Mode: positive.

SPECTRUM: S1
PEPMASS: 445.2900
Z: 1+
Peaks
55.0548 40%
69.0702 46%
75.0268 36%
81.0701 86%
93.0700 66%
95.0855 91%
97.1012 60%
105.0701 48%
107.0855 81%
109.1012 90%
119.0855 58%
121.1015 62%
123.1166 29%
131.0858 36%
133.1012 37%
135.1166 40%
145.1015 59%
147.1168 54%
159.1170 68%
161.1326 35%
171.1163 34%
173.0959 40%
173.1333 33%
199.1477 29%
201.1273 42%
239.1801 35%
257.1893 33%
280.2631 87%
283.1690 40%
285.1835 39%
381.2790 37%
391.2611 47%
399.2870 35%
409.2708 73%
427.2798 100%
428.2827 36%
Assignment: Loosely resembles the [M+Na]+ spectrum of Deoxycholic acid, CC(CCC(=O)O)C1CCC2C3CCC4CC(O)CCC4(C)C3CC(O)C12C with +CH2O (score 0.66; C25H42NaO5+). Ranked ion formulas (unconfirmed): C22H41N2O7+, score 0.72. The first would be C22H40N2O7 as [M+H]+. Assuming C22H41N2O7+: fragments: 427.2798 C22H39N2O6+, 409.2708 C22H37N2O5+, 399.2870 C21H39N2O5+, 391.2611 C22H35N2O4+, 285.1835 C19H25O2+, 283.1690 C19H23O2+, 280.2631 C18H34NO+, 239.1801 C18H23+, 201.1273 C14H17O+, 199.1477 C15H19+, 173.1333 C13H17+, 173.0959 C12H13O+, 171.1163 C13H15+, 161.1326 C12H17+, 159.1170 C12H15+, 147.1168 C11H15+, 145.1015 C11H13+, 135.1166 C10H15+, 133.1012 C10H13+, 131.0858 C10H11+, 123.1166 C9H15+, 121.1015 C9H13+, 119.0855 C9H11+, 109.1012 C8H13+, 107.0855 C8H11+, 105.0701 C8H9+, 97.1012 C7H13+, 95.0855 C7H11+, 93.0700 C7H9+, 81.0701 C6H9+, 69.0702 C5H9+, 55.0548 C4H7+. Losses from the precursor: H2O to 427.2798, 2 H2O to 409.2708. RT = 4.1 min

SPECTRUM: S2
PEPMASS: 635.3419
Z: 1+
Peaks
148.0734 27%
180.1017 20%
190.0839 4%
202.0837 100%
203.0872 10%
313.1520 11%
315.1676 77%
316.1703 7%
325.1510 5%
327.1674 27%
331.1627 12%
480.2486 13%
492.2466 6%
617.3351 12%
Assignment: Ion formula probably C33H48N4NaO7+. RT = 4.1 min.
Peaks: 617.3351: C33H46N4NaO6+; 492.2466: C26H35N3NaO5+; 202.0837: C10H13NNaO2+; 190.0839: C9H13NNaO2+; 180.1017: C10H14NO2+; 148.0734: C7H11NNaO+

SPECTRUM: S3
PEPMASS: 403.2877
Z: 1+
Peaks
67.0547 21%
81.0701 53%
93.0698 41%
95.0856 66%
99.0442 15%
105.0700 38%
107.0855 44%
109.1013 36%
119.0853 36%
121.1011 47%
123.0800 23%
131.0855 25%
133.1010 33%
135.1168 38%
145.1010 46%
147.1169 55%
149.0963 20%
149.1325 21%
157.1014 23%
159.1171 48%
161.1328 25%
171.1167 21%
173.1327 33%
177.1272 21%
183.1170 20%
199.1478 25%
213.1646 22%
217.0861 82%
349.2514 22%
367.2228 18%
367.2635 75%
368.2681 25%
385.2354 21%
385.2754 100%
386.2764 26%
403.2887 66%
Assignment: Fragments with one fitting formula: 173.1327 C13H17+, 171.1167 C13H15+, 161.1328 C12H17+, 159.1171 C12H15+, 157.1014 C12H13+, 149.1325 C11H17+, 147.1169 C11H15+, 145.1010 C11H13+, 135.1168 C10H15+, 133.1010 C10H13+, 131.0855 C10H11+, 121.1011 C9H13+, 119.0853 C9H11+, 109.1013 C8H13+, 107.0855 C8H11+, 105.0700 C8H9+, 95.0856 C7H11+, 93.0698 C7H9+, 81.0701 C6H9+, 67.0547 C5H7+. RT = 4.1 min

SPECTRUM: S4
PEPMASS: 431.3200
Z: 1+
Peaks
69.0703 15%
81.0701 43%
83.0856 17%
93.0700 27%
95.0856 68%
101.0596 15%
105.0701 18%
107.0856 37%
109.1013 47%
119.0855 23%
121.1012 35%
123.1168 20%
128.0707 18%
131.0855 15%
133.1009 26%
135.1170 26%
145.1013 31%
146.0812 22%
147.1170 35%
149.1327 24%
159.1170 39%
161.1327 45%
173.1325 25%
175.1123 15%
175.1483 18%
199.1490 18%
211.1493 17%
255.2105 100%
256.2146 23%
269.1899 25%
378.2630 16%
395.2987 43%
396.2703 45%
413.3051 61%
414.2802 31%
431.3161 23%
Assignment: Losses from the precursor: 2 H2O to 395.2987. Fragments with one fitting formula: 173.1325 C13H17+, 161.1327 C12H17+, 159.1170 C12H15+, 149.1327 C11H17+, 147.1170 C11H15+, 146.0812 C6H12NO3+, 145.1013 C11H13+, 135.1170 C10H15+, 133.1009 C10H13+, 131.0855 C10H11+, 123.1168 C9H15+, 121.1012 C9H13+, 119.0855 C9H11+, 109.1013 C8H13+, 107.0856 C8H11+, 105.0701 C8H9+, 95.0856 C7H11+, 93.0700 C7H9+, 83.0856 C6H11+, 81.0701 C6H9+, 69.0703 C5H9+. RT = 4.2 min

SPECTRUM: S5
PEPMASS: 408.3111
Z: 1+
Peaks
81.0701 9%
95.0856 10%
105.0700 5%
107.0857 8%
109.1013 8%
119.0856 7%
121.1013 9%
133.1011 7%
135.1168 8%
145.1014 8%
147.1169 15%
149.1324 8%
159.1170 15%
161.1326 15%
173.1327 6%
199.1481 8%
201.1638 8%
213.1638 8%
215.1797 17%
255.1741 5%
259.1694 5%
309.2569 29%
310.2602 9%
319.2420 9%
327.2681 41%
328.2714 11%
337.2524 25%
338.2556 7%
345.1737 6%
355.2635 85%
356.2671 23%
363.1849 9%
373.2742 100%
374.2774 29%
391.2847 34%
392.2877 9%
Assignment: [M+NH4]+ of C24H38O4; best candidate, uncertain: 12-Ketolithocholic acid, CC(CCC(=O)O)C1CCC2C3CCC4CC(O)CCC4(C)C3CC(=O)C12C. RT = 4.6 min.
Peaks: 391.2847: C24H39O4+; 373.2742: C24H37O3+; 355.2635: C24H35O2+; 337.2524: C24H33O+; 327.2681: C23H35O+; 319.2420: C24H31+; 309.2569: C23H33+; 215.1797: C16H23+; 213.1638: C16H21+; 201.1638: C15H21+; 199.1481: C15H19+; 173.1327: C13H17+; 161.1326: C12H17+; 159.1170: C12H15+; 149.1324: C11H17+; 147.1169: C11H15+; 145.1014: C11H13+; 135.1168: C10H15+; 133.1011: C10H13+; 121.1013: C9H13+; 119.0856: C9H11+; 109.1013: C8H13+; 107.0857: C8H11+; 105.0700: C8H9+; 95.0856: C7H11+; 81.0701: C6H9+
Structure candidates for C24H38O4 [M+NH4]+, most likely first: 12-Ketolithocholic acid, CC(CCC(=O)O)C1CCC2C3CCC4CC(O)CCC4(C)C3CC(=O)C12C (57%); 7beta-Hydroxy-12-oxo-5beta-cholan-24-oic Acid, CC(CCC(=O)O)C1CCC2C3C(O)CC4CCCCC4(C)C3CC(=O)C12C (7%); 3a,7k-chenodeoxy-cholic-acid, CC(CCC(=O)O)C1CCC2C3C(=O)CC4CC(O)CCC4(C)C3CCC12C (6%); something else (30%)

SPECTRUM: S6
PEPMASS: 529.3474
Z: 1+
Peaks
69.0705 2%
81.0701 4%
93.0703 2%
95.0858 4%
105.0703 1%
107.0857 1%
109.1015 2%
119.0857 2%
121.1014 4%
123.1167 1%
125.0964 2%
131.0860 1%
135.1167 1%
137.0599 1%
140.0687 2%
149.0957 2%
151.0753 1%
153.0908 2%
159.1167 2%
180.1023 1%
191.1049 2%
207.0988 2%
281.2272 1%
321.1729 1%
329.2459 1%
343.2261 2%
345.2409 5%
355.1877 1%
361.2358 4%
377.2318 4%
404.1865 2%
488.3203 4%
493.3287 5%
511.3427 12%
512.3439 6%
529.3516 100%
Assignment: Likely formula C30H50O6 ([M+Na]+, ion C30H50NaO6+). This scan alone may not settle the call. RT = 4.6 min.
Peaks: 529.3516: C30H50NaO6+ precursor; 511.3427: C30H48NaO5+; 355.1877: C20H28NaO4+; 281.2272: C21H29+; 207.0988: C10H16NaO3+; 191.1049: C10H16NaO2+; 159.1167: C12H15+; 153.0908: C9H13O2+; 151.0753: C9H11O2+; 149.0957: C10H13O+; 137.0599: C8H9O2+; 135.1167: C10H15+; 131.0860: C10H11+; 125.0964: C8H13O+; 123.1167: C9H15+; 121.1014: C9H13+; 119.0857: C9H11+; 109.1015: C8H13+; 107.0857: C8H11+; 105.0703: C8H9+; 95.0858: C7H11+; 93.0703: C7H9+; 81.0701: C6H9+; 69.0705: C5H9+

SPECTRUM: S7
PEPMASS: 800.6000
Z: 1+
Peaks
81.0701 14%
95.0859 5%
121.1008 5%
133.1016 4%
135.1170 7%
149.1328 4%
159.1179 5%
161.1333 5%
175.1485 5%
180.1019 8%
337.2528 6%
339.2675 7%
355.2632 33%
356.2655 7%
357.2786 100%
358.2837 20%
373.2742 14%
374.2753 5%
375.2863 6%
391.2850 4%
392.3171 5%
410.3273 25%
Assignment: Ion formula probably C48H82NO8+. This scan alone may not settle the call. RT = 4.7 min.
Peaks: 410.3273: C24H44NO4+; 392.3171: C24H42NO3+; 391.2850: C24H39O4+; 373.2742: C24H37O3+; 357.2786: C24H37O2+; 355.2632: C24H35O2+; 339.2675: C24H35O+; 337.2528: C24H33O+; 180.1019: C10H14NO2+; 175.1485: C13H19+; 161.1333: C12H17+; 159.1179: C12H15+; 149.1328: C11H17+; 135.1170: C10H15+; 133.1016: C10H13+; 121.1008: C9H13+; 95.0859: C7H11+; 81.0701: C6H9+

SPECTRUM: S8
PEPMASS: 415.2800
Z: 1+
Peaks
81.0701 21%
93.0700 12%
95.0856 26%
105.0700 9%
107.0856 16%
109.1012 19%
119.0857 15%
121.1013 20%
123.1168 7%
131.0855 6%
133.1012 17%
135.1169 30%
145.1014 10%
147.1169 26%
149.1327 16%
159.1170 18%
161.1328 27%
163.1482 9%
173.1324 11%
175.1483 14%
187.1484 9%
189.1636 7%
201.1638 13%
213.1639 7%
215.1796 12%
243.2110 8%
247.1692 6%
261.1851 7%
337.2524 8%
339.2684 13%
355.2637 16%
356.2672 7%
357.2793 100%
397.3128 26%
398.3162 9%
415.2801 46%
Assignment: Likely ChenoDeoxyCholic acid, CC(CCC(=O)O)C1CCC2C3C(O)CC4CC(O)CCC4(C)C3CCC12C or a close isomer (C24H40O4, [M+Na]+). RT = 4.7 min.
Peaks: 415.2801: C24H40NaO4+ precursor; 357.2793: C24H37O2+; 355.2637: C24H35O2+; 339.2684: C24H35O+; 261.1851: C17H25O2+; 247.1692: C16H23O2+; 243.2110: C18H27+; 215.1796: C16H23+; 213.1639: C16H21+; 201.1638: C15H21+; 189.1636: C14H21+; 187.1484: C14H19+; 175.1483: C13H19+; 173.1324: C13H17+; 163.1482: C12H19+; 161.1328: C12H17+; 159.1170: C12H15+; 149.1327: C11H17+; 147.1169: C11H15+; 145.1014: C11H13+; 135.1169: C10H15+; 133.1012: C10H13+; 131.0855: C10H11+; 123.1168: C9H15+; 121.1013: C9H13+; 119.0857: C9H11+; 109.1012: C8H13+; 107.0856: C8H11+; 105.0700: C8H9+; 95.0856: C7H11+; 93.0700: C7H9+; 81.0701: C6H9+
Structure candidates for C24H40O4 [M+Na]+, most likely first: Deoxycholic acid, CC(CCC(=O)O)C1CCC2C3CCC4CC(O)CCC4(C)C3CC(O)C12C (30%); CC(CCC(=O)O)C1CCC2C3CCC4CC(O)CCC4(C)C3C(O)CC12C (7%); ChenoDeoxyCholic acid, CC(CCC(=O)O)C1CCC2C3C(O)CC4CC(O)CCC4(C)C3CCC12C (7%); something else (56%)

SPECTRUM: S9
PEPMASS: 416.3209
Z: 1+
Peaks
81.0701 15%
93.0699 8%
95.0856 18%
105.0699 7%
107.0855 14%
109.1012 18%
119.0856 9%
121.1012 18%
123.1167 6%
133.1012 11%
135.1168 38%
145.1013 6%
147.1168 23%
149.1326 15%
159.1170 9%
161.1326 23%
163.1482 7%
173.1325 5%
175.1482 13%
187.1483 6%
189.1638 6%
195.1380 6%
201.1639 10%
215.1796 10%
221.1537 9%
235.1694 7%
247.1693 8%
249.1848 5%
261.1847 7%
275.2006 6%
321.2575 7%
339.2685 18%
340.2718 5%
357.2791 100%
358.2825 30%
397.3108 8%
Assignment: Fragments with one fitting formula: 173.1325 C13H17+, 163.1482 C12H19+, 161.1326 C12H17+, 159.1170 C12H15+, 149.1326 C11H17+, 147.1168 C11H15+, 145.1013 C11H13+, 135.1168 C10H15+, 133.1012 C10H13+, 123.1167 C9H15+, 121.1012 C9H13+, 119.0856 C9H11+, 109.1012 C8H13+, 107.0855 C8H11+, 105.0699 C8H9+, 95.0856 C7H11+, 93.0699 C7H9+, 81.0701 C6H9+. RT = 4.7 min

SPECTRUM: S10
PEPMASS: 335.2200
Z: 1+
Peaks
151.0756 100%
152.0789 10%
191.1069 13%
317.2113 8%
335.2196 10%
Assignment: [M+H]+ of C20H30O4; best candidate, uncertain: 7'-Carboxy-gamma-chromanol, Cc1c(O)cc2c(c1C)OC(C)(CCCC(C)CCC(=O)O)CC2. RT = 5.0 min.
Peaks: 335.2196: C20H31O4+ precursor; 317.2113: C20H29O3+; 191.1069: C12H15O2+; 151.0756: C9H11O2+
Structure candidates for C20H30O4 [M+H]+, most likely first: 7'-Carboxy-gamma-chromanol, Cc1c(O)cc2c(c1C)OC(C)(CCCC(C)CCC(=O)O)CC2 (54%); CC(=O)C(C)CCCC(C)(O)CCC1=C(C)C(=O)C(C)=C(C)C1=O (3%); something else (43%)

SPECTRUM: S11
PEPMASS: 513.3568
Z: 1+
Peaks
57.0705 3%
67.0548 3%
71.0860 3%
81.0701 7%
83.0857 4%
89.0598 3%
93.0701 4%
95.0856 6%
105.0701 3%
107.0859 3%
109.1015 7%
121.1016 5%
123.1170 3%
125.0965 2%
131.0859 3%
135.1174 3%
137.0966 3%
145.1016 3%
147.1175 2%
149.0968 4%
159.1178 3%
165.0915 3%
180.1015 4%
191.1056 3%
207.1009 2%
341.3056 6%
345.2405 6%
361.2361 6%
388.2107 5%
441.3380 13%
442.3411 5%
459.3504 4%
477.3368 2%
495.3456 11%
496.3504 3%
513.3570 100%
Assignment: Ion formula probably C32H49O5+. This scan alone may not settle the call. RT = 5.0 min.
Peaks: 513.3570: C32H49O5+ precursor; 495.3456: C32H47O4+; 477.3368: C32H45O3+; 441.3380: C29H45O3+; 361.2361: C22H33O4+; 341.3056: C21H41O3+; 207.1009: C12H15O3+; 165.0915: C10H13O2+; 159.1178: C12H15+; 149.0968: C10H13O+; 147.1175: C11H15+; 145.1016: C11H13+; 137.0966: C9H13O+; 135.1174: C10H15+; 131.0859: C10H11+; 125.0965: C8H13O+; 123.1170: C9H15+; 121.1016: C9H13+; 109.1015: C8H13+; 107.0859: C8H11+; 105.0701: C8H9+; 95.0856: C7H11+; 93.0701: C7H9+; 83.0857: C6H11+; 81.0701: C6H9+; 71.0860: C5H11+; 67.0548: C5H7+; 57.0705: C4H9+
Structure candidates for C32H48O5 [M+H]+, most likely first: AKBA, CC(=O)OC1CCC2(C)C(CCC3(C)C2C(=O)C=C2C4C(C)C(C)CCC4(C)CCC23C)C1(C)C(=O)O (25%); something else (75%)

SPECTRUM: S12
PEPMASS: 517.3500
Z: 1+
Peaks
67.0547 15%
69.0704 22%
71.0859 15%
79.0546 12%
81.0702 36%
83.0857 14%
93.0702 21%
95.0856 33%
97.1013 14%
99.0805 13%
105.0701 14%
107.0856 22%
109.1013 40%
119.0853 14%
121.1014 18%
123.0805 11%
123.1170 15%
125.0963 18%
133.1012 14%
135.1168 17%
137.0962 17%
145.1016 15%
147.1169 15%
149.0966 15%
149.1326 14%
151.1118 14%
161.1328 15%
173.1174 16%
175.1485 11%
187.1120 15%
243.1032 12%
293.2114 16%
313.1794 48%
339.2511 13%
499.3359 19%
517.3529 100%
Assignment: Ion formula probably C29H50NaO6+. This scan alone may not settle the call. RT = 5.0 min.
Peaks: 517.3529: C29H50NaO6+ precursor; 339.2511: C18H36NaO4+; 313.1794: C18H26NaO3+; 293.2114: C18H29O3+; 243.1032: C15H15O3+; 187.1120: C13H15O+; 175.1485: C13H19+; 173.1174: C9H17O3+; 161.1328: C12H17+; 151.1118: C10H15O+; 149.1326: C11H17+; 149.0966: C10H13O+; 147.1169: C11H15+; 145.1016: C11H13+; 137.0962: C9H13O+; 135.1168: C10H15+; 133.1012: C10H13+; 125.0963: C8H13O+; 123.1170: C9H15+; 123.0805: C8H11O+; 121.1014: C9H13+; 119.0853: C9H11+; 109.1013: C8H13+; 107.0856: C8H11+; 105.0701: C8H9+; 99.0805: C6H11O+; 97.1013: C7H13+; 95.0856: C7H11+; 93.0702: C7H9+; 83.0857: C6H11+; 81.0702: C6H9+; 79.0546: C6H7+; 71.0859: C5H11+; 69.0704: C5H9+; 67.0547: C5H7+

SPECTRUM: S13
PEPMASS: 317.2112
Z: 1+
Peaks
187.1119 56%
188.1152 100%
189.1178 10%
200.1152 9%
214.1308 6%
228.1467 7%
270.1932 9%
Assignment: The ion is C20H29O3+. RT = 5.1 min

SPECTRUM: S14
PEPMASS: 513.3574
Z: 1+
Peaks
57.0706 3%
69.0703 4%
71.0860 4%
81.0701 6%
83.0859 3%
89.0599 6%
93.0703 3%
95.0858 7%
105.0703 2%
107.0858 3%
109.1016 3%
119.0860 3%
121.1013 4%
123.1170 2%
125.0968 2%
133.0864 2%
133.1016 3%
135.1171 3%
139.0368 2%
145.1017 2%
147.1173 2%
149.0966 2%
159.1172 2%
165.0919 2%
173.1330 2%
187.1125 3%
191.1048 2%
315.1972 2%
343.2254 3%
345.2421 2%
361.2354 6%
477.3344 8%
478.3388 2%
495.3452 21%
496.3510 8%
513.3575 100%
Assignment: Ion formula probably C32H49O5+. This scan alone may not settle the call. RT = 5.2 min.
Peaks: 513.3575: C32H49O5+ precursor; 495.3452: C32H47O4+; 477.3344: C32H45O3+; 345.2421: C22H33O3+; 343.2254: C22H31O3+; 315.1972: C20H27O3+; 187.1125: C13H15O+; 173.1330: C13H17+; 165.0919: C10H13O2+; 159.1172: C12H15+; 149.0966: C10H13O+; 147.1173: C11H15+; 145.1017: C11H13+; 135.1171: C10H15+; 133.1016: C10H13+; 125.0968: C8H13O+; 123.1170: C9H15+; 121.1013: C9H13+; 119.0860: C9H11+; 109.1016: C8H13+; 107.0858: C8H11+; 105.0703: C8H9+; 95.0858: C7H11+; 93.0703: C7H9+; 83.0859: C6H11+; 81.0701: C6H9+; 71.0860: C5H11+; 69.0703: C5H9+; 57.0706: C4H9+
Structure candidates for C32H48O5 [M+H]+, most likely first: AKBA, CC(=O)OC1CCC2(C)C(CCC3(C)C2C(=O)C=C2C4C(C)C(C)CCC4(C)CCC23C)C1(C)C(=O)O (18%); something else (82%)

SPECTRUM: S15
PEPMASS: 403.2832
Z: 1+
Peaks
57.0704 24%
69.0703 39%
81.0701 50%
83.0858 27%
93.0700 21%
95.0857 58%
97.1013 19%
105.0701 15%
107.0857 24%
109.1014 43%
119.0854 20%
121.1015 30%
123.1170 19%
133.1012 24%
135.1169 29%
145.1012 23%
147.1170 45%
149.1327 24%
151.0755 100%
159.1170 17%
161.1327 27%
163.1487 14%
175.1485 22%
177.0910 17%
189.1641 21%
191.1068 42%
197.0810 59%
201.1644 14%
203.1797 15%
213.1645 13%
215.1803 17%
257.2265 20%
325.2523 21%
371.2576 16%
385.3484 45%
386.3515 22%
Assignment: The ion is C25H39O4+. This scan alone may not settle the call. RT = 5.3 min.
Peaks: 371.2576: C24H35O3+; 325.2523: C23H33O+; 257.2265: C19H29+; 215.1803: C16H23+; 213.1645: C16H21+; 203.1797: C15H23+; 201.1644: C15H21+; 197.0810: C10H13O4+; 191.1068: C12H15O2+; 189.1641: C14H21+; 177.0910: C11H13O2+; 175.1485: C13H19+; 163.1487: C12H19+; 161.1327: C12H17+; 159.1170: C12H15+; 151.0755: C9H11O2+; 149.1327: C11H17+; 147.1170: C11H15+; 145.1012: C11H13+; 135.1169: C10H15+; 133.1012: C10H13+; 123.1170: C9H15+; 121.1015: C9H13+; 119.0854: C9H11+; 109.1014: C8H13+; 107.0857: C8H11+; 105.0701: C8H9+; 97.1013: C7H13+; 95.0857: C7H11+; 93.0700: C7H9+; 83.0858: C6H11+; 81.0701: C6H9+; 69.0703: C5H9+; 57.0704: C4H9+

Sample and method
Source: Rattus norvegicus
Instrument: Q Exactive
Material: feces
Title: ONR RatStudy
Repository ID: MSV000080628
